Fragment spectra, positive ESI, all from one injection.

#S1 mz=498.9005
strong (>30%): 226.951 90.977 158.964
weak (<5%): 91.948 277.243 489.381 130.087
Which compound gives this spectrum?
Likely salt cluster ion: C7H3O10F6Na6+. (p = 0.96). RT = 736 s

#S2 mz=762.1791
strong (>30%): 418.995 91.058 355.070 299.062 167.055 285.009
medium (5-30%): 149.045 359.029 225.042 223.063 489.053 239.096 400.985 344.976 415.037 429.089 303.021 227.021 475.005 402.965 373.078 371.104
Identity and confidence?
Reads as siloxane background ion. (p = 0.95). RT = 722 s

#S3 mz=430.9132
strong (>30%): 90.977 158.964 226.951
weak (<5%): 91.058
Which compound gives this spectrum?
Likely salt cluster ion: C6H6O12Na7+. (p = 0.84). RT = 722 s

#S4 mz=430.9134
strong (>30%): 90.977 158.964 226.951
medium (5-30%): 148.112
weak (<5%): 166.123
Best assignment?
Likely salt cluster ion: C6H6O12Na7+. (p = 0.84). RT = 727 s

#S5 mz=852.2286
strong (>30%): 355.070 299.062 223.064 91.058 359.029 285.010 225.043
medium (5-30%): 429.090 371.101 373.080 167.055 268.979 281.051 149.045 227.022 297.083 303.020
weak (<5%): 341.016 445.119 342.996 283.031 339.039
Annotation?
Reads as siloxane background ion. (p = 0.95). RT = 720 s

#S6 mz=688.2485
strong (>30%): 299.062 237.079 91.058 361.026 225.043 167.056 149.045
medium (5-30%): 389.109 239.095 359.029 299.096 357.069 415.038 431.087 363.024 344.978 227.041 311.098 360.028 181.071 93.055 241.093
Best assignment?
Reads as siloxane background ion. This scan alone may not settle the call. (p = 0.93). RT = 729 s

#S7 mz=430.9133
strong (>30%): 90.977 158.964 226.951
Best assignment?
Likely salt cluster ion: C6H6O12Na7+. (p = 0.84). RT = 733 s

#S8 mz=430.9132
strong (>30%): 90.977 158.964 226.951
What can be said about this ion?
Likely salt cluster ion: C6H6O12Na7+. (p = 0.84). RT = 739 s

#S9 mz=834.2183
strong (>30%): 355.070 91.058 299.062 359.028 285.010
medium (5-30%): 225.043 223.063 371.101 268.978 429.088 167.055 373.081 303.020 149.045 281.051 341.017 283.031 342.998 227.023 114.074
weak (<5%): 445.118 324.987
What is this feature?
Reads as siloxane background ion. (p = 0.95). RT = 733 s

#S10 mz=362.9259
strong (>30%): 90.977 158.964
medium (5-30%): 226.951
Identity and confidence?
Reads as inorganic or metal-containing ion. (p = 0.80). RT = 724 s

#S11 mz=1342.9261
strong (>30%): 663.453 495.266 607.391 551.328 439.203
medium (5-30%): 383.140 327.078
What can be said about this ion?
The ion is C84H130NO8P2+. This ion alone may not settle the call. Some main peaks are unassigned, so the spectrum may be mixed. RT = 740 s

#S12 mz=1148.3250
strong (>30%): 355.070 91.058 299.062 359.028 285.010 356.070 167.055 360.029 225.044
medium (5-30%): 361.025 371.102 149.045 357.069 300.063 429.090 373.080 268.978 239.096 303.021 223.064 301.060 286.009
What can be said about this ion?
Reads as siloxane background ion. (p = 0.95). RT = 725 s

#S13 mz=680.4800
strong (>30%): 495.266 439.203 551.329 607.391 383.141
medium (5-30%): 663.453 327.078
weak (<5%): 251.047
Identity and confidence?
Likely Tris(2,4-di-tert-butylphenyl)phosphate, CC(C)(C)c1ccc(OP(=O)(Oc2ccc(C(C)(C)C)cc2C(C)(C)C)Oc2ccc(C(C)(C)C)cc2C(C)(C)C)c(C(C)(C)C)c1 (C42H63O4P, [M+NH4]+). Class: Organic phosphoric acids and derivatives. (p = 0.84). RT = 729 s.
Assigned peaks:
  327.078 C18H16O4P+
  383.141 C22H24O4P+
  439.203 C26H32O4P+
  495.266 C30H40O4P+
  551.329 C34H48O4P+
  607.391 C38H56O4P+ loss of C4H11N
  663.453 C42H64O4P+ loss of NH3
Structure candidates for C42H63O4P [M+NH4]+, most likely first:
  84% Tris(2,4-di-tert-butylphenyl)phosphate, CC(C)(C)c1ccc(OP(=O)(Oc2ccc(C(C)(C)C)cc2C(C)(C)C)Oc2ccc(C(C)(C)C)cc2C(C)(C)C)c(C(C)(C)C)c1
  16% not listed

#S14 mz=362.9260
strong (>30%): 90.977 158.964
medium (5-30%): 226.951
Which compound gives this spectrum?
Likely salt cluster ion: C5H5O10Na6+. (p = 0.94). RT = 730 s

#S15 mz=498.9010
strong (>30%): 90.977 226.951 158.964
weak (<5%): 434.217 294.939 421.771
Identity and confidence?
Likely salt cluster ion: C7H3O10F6Na6+. (p = 0.96). RT = 730 s

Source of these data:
Source given for the study: environmental samples
Instrument: Q Exactive
Extract: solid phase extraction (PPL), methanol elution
Depth (m): 10
Material: seawater dissolved organic matter
Setting: nearshore
Method: C18 reverse phase, Q Exactive
Title: DOM samples from Aruba 2019
Tags: dissolved organic matter
